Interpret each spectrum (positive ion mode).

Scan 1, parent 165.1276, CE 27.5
MAJOR (> 20 %): 81.0706 [C6H9+]; 165.1277 [C11H17O+ (precursor)]; 105.0704 [C8H9+]; 147.1170 [C11H15+]; 147.0443; 91.0549 [C7H7+]; 121.1015 [C9H13+]; 119.0859 [C9H11+]; 67.0551 [C5H7+]; 79.0550 [C6H7+]; 93.0706 [C7H9+]; 119.0495; 95.0862 [C7H11+]; 107.0861 [C8H11+]; 119.0193. MODERATE (5–20 %): 109.0653 [C7H9O+]; 95.0498 [C6H7O+]; 123.0809 [C8H11O+].
Ion C11H17O+, likely [M+H]+ of C11H16O; structure open.
Chance of each structure for C11H16O [M+H]+: bicyclo[5.3.1]undec-7-en-2-one, O=C1CCCCC2=CCCC1C2: 0.10; other: 0.90

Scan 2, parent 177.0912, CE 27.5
MAJOR (> 20 %): 177.0911 [C11H13O2+ (precursor)]. MODERATE (5–20 %): 145.0285; 117.0339 [C8H5O+]; 162.0677 [C10H10O2+•]; 117.0702 [C9H9+]; 89.0392 [C7H5+]; 149.0600 [C9H9O2+]; 91.0549 [C7H7+]. MINOR (≤ 5 %): 121.0651 [C8H9O+]; 134.0728 [C9H10O+•]; 98.9848; 115.0546 [C9H7+]; 116.0626 [C9H8+•]; 133.0650 [C9H9O+]; 106.0418 [C7H6O+•]; 134.0365 [C8H6O2+•]; 135.0443 [C8H7O2+]; 145.0647 [C10H9O+].
The ion is C11H13O2+.

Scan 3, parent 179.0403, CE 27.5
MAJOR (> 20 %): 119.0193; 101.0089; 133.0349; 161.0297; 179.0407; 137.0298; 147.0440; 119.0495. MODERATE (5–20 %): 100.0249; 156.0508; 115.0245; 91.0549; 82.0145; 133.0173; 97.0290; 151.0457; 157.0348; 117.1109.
Neutral losses: H2O to 161.0297, C2H2O to 137.0298, CH2O2 to 133.0349, C2H4O2 to 119.0193. Formula: undetermined. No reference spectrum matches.

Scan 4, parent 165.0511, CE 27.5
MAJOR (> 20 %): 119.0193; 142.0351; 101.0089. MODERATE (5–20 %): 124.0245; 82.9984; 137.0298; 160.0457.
Probably not a sample metabolite as such: magnesium adduct ion, MgC6H9N2O2+.

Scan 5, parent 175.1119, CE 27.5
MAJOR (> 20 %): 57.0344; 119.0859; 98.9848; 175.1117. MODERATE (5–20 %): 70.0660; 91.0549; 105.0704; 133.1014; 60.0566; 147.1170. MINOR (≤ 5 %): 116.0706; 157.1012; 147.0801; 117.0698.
Low-mass fragments fit 147.1170 C11H15+, 133.1014 C10H13+, 119.0859 C9H11+, 105.0704 C8H9+. Formula: undetermined. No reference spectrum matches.

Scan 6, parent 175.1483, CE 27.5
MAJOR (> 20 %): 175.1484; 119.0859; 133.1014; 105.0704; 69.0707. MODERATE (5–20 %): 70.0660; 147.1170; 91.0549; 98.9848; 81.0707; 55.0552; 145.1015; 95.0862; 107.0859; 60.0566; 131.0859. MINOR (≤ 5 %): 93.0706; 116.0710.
Neutral losses: C2H4 to 147.1170, C3H6 to 133.1014, C4H8 to 119.0859. Low-mass fragments fit 147.1170 C11H15+, 145.1015 C11H13+, 133.1014 C10H13+, 131.0859 C10H11+, 119.0859 C9H11+, 107.0859 C8H11+, 105.0704 C8H9+, 95.0862 C7H11+, 91.0549 C7H7+. Formula: undetermined. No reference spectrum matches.

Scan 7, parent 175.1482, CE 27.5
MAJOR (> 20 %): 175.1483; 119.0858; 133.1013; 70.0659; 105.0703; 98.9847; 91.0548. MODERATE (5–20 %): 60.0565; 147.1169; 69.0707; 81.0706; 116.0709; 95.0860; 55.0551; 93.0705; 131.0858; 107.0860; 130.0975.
Neutral losses: C2H4 to 147.1169, C3H6 to 133.1013, C4H8 to 119.0858. Low-mass fragments fit 147.1169 C11H15+, 133.1013 C10H13+, 131.0858 C10H11+, 119.0858 C9H11+, 107.0860 C8H11+, 105.0703 C8H9+, 95.0860 C7H11+, 93.0705 C7H9+, 91.0548 C7H7+. Commonly read as 91.0548 (benzyl or tropylium), though other structures fit. Formula: undetermined. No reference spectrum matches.

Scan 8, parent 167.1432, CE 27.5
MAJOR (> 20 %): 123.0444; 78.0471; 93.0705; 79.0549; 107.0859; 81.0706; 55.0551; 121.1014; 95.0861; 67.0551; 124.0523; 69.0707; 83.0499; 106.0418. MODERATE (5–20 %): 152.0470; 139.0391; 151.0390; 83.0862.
Neutral losses: C2H6O to 121.1014. Low-mass fragments fit 121.1014 C9H13+, 107.0859 C8H11+, 95.0861 C7H11+, 93.0705 C7H9+. Formula: undetermined. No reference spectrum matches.

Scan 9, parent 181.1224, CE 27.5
MAJOR (> 20 %): 135.0443; 163.1119 [C11H15O+]; 121.0652 [C8H9O+]; 125.0601 [C7H9O2+]; 83.0499 [C5H7O+]; 91.0549 [C7H7+]; 149.0599; 98.9759; 95.0497 [C6H7O+]; 93.0705 [C7H9+]; 181.1222 [C11H17O2+ (precursor)]; 97.0654 [C6H9O+]; 116.9863; 65.0395 [C5H5+]; 163.0755; 103.0547 [C8H7+]; 79.0550 [C6H7+]; 121.1014 [C9H13+].
Ion C11H17O2+, likely [M+H]+ of C11H16O2; structure open.

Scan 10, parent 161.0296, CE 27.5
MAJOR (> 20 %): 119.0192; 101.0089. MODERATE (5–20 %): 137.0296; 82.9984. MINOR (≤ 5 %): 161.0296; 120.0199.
Probably not a sample metabolite as such: magnesium adduct ion, MgC4H9O5+.

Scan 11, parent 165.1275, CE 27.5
MAJOR (> 20 %): 147.1170 [C11H15+]; 165.1276 [C11H17O+ (precursor)]; 81.0706 [C6H9+]; 105.0704 [C8H9+]; 121.1015 [C9H13+]; 119.0859 [C9H11+]; 91.0549 [C7H7+]; 93.0705 [C7H9+]; 67.0551 [C5H7+]; 79.0550 [C6H7+]; 107.0860 [C8H11+]; 95.0861 [C7H11+]. MODERATE (5–20 %): 109.0654 [C7H9O+]; 147.0443; 123.1173 [C9H15+]; 123.0809 [C8H11O+]; 83.0499 [C5H7O+]; 97.0654 [C6H9O+].
Ion C11H17O+, likely [M+H]+ of C11H16O; structure open.
Chance of each structure for C11H16O [M+H]+: bicyclo[5.3.1]undec-7-en-2-one, O=C1CCCCC2=CCCC1C2: 0.10; other: 0.90

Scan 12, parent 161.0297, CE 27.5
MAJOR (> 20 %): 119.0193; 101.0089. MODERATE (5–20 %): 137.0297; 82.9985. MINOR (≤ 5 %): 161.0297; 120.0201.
Probably not a sample metabolite as such: magnesium adduct ion, MgC4H9O5+.

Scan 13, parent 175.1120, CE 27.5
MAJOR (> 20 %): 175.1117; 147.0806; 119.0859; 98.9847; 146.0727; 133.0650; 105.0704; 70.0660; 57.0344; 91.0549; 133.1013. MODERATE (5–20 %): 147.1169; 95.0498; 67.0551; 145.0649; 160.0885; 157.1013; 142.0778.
Neutral losses: CO to 147.1169, C2H4 to 147.0806, C2H2O to 133.1013, C3H6 to 133.0650. Low-mass fragments fit 157.1013 C12H13+, 147.1169 C11H15+, 133.1013 C10H13+, 119.0859 C9H11+, 105.0704 C8H9+, 95.0498 C6H7O+, 91.0549 C7H7+. Commonly read as 91.0549 (benzyl or tropylium), though other structures fit. Formula: undetermined. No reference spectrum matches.

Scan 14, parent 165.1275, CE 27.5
MAJOR (> 20 %): 147.1170 [C11H15+]; 165.1276 [C11H17O+ (precursor)]; 81.0706 [C6H9+]; 105.0704 [C8H9+]; 121.1015 [C9H13+]; 119.0859 [C9H11+]; 91.0549 [C7H7+]; 93.0705 [C7H9+]; 67.0551 [C5H7+]; 79.0550 [C6H7+]; 107.0860 [C8H11+]; 95.0861 [C7H11+]. MODERATE (5–20 %): 109.0653 [C7H9O+]; 147.0443; 97.0654 [C6H9O+]; 123.0809 [C8H11O+]; 83.0499 [C5H7O+]; 123.1172 [C9H15+].
Ion C11H17O+, likely [M+H]+ of C11H16O; structure open. Class: Organooxygen compounds.
Chance of each structure for C11H16O [M+H]+: bicyclo[5.3.1]undec-7-en-2-one, O=C1CCCCC2=CCCC1C2: 0.10; other: 0.90

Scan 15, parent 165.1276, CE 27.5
MAJOR (> 20 %): 81.0706 [C6H9+]; 165.1276 [C11H17O+ (precursor)]; 147.1170 [C11H15+]; 105.0704 [C8H9+]; 91.0549 [C7H7+]; 147.0442; 119.0859 [C9H11+]; 121.1015 [C9H13+]; 67.0551 [C5H7+]; 79.0550 [C6H7+]; 93.0705 [C7H9+]; 119.0496; 95.0862 [C7H11+]; 107.0860 [C8H11+]; 109.0653 [C7H9O+]. MODERATE (5–20 %): 119.0194; 95.0498 [C6H7O+]; 69.0707 [C5H9+].
Ion C11H17O+, likely [M+H]+ of C11H16O; structure open.
Chance of each structure for C11H16O [M+H]+: bicyclo[5.3.1]undec-7-en-2-one, O=C1CCCCC2=CCCC1C2: 0.10; other: 0.90

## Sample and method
Species named by the depositors: Saraca dives
MS platform: Q Exactive
Dataset: Reference metabolome of Saraca dives, several tissues, redundant spectra removed
